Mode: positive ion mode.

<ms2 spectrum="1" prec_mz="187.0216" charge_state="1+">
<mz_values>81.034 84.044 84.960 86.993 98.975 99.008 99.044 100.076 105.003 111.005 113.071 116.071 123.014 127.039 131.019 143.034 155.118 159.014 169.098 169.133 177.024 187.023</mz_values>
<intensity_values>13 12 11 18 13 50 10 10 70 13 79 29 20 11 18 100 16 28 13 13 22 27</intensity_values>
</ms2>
No confident formula. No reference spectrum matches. RT 0.4 min.

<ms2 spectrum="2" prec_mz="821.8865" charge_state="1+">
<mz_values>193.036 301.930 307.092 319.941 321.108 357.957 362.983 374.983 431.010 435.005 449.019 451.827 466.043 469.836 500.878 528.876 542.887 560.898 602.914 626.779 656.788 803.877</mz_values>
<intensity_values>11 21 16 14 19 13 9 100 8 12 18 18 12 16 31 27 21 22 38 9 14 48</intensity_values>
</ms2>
Ion formula C32H24Br3KN3O6+; adduct and structure open. RT 0.5 min.

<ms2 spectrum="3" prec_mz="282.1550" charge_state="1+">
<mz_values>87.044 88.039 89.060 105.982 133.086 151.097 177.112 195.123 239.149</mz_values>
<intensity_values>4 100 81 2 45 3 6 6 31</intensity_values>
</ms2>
[M+H]+ of C11H23NO7; best candidate, uncertain: NC(=O)OCCOCCOCCOCCOCCO. Confidence 0.68. RT 1.4 min.
Peak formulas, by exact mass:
  239.149 C10H23O6+
  195.123 C8H19O5+
  177.112 C8H17O4+
  133.086 C6H13O3+
  89.060 C4H9O2+
  88.039 C3H6NO2+
Ranked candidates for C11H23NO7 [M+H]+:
  68% NC(=O)OCCOCCOCCOCCOCCO
  32% not listed

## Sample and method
Source given for the study: Homo sapiens
MS platform: Q Exactive
Preparation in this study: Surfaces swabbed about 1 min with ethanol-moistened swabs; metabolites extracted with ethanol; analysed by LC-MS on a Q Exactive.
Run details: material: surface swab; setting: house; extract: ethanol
Data set: Homechem LCMS data
Accession: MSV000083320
